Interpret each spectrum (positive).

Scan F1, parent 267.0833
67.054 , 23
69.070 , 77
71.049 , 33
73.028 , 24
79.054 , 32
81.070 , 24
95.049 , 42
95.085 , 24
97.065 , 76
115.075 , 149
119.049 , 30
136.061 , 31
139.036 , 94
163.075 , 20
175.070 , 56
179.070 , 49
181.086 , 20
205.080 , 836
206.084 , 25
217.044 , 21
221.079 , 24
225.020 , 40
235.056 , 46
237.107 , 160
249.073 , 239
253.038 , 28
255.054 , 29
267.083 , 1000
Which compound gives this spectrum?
Likely formula C11H16O6 ([M+Na]+, ion C11H16NaO6+). tR 70 s.

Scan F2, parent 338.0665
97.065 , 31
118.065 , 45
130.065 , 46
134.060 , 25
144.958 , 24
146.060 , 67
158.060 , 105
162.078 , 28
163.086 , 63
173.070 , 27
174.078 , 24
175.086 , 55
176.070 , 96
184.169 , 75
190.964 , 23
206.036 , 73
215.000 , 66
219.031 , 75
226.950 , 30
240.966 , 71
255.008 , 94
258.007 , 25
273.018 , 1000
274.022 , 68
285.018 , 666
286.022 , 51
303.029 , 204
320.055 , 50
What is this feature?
Likely formula C12H14Cl2N2O4 ([M+NH4]+, ion C12H18Cl2N3O4+). Class: Benzene and substituted derivatives. tR 73 s.
Candidates for C12H14Cl2N2O4 [M+NH4]+, with the chance of each: NC(=O)c1ccc(C(O)C(CO)NC(=O)C(Cl)Cl)cc1: 0.18; O=CNc1ccc(C(O)C(CO)NC(=O)C(Cl)Cl)cc1 (in silico): 0.12; none of these: 0.70
Peak formulas, by exact mass: 320.055 C12H16Cl2N3O3+ loss of H2O; 303.029 C12H13Cl2N2O3+ loss of H2O + NH3; 285.018 C12H11Cl2N2O2+ loss of 2 H2O + NH3; 273.018 C11H11Cl2N2O2+ loss of CH7NO2; 255.008 C11H9Cl2N2O+ loss of CH9NO3; 219.031 C11H8ClN2O+ loss of CH10ClNO3; 206.036 C11H9ClNO+ loss of CH9ClN2O3; 176.070 C10H10NO2+ loss of C2H8Cl2N2O2; 175.086 C10H11N2O+ loss of C2H7Cl2NO3; 163.086 C9H11N2O+ loss of C3H7Cl2NO3; 158.060 C10H8NO+ loss of C2H10Cl2N2O3; 146.060 C9H8NO+ loss of C3H10Cl2N2O3; 130.065 C9H8N+; 118.065 C8H8N+

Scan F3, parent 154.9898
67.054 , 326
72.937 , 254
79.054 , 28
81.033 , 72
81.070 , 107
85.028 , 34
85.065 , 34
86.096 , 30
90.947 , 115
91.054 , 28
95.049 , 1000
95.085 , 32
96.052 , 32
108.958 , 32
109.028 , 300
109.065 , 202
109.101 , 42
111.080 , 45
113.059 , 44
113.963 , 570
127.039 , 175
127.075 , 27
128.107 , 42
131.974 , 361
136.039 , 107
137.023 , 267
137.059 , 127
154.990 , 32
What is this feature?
Likely iron adduct ion: FeC4H7N2O+. A better scan would help confirm this. tR 81 s.

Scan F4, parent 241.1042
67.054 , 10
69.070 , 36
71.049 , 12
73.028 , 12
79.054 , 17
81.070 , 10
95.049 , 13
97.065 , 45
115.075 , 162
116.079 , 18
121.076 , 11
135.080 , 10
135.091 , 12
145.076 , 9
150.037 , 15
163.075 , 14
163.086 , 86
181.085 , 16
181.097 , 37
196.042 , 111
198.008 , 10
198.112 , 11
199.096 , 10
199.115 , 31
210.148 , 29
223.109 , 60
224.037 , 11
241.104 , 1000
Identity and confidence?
Composition C10H18NaO5+; not identified further. A better scan would help confirm this. tR 71 s.

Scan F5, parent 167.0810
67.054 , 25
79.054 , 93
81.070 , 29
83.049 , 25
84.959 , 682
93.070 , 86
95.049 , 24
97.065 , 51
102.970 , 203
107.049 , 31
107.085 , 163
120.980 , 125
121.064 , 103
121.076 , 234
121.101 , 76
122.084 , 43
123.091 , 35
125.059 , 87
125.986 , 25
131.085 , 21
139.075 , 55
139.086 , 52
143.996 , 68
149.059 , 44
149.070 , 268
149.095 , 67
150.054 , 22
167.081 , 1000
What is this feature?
Likely formula C8H10N2O2 ([M+H]+, ion C8H11N2O2+). tR 78 s.

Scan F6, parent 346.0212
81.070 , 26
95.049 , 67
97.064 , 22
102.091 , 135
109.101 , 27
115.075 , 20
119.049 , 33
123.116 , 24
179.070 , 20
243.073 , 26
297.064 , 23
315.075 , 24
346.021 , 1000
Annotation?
Fragments with one fitting formula: 123.116 C9H15+, 115.075 C6H11O2+, 109.101 C8H13+, 102.091 C5H12NO+, 97.064 C6H9O+, 95.049 C6H7O+, 81.070 C6H9+. Formula: undetermined. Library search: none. tR 69 s.

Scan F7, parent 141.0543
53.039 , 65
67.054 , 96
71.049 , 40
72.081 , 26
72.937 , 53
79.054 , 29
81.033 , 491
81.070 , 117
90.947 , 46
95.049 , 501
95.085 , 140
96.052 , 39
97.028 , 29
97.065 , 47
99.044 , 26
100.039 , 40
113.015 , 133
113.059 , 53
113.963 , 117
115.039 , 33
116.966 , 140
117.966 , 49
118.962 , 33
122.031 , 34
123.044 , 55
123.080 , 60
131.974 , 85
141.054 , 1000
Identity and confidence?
Likely formula C7H8O3 ([M+H]+, ion C7H9O3+). tR 80 s.
Peak formulas, by exact mass: 141.054 C7H9O3+ precursor; 123.044 C7H7O2+ loss of H2O; 115.039 C5H7O3+ loss of C2H2; 113.059 C6H9O2+ loss of CO; 99.044 C5H7O2+ loss of C2H2O; 97.065 C6H9O+ loss of CO2; 97.028 C5H5O2+ loss of C2H4O; 95.049 C6H7O+ loss of CH2O2; 81.033 C5H5O+ loss of C2H4O2; 79.054 C6H7+ loss of CH2O3; 71.049 C4H7O+ loss of C3H2O2; 67.054 C5H7+ loss of C2H2O3; 53.039 C4H5+ loss of C3H4O3

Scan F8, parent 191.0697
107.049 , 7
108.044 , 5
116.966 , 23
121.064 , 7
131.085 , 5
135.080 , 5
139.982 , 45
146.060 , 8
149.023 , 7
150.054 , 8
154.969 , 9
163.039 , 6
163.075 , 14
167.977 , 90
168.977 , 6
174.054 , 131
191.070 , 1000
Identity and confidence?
Tentative composition C11H11O3+. A better scan would help confirm this. tR 79 s.

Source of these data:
Organism or sample type: Alternaria
Instrument: Q Exactive
Time: 3 weeks
Material: fungal culture extract
Method: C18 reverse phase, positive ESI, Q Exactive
Extract: ethyl acetate
Data set: Chemical and Genetic Fungal Diversity
Keywords: LCMS, ALTERNARIA
MassIVE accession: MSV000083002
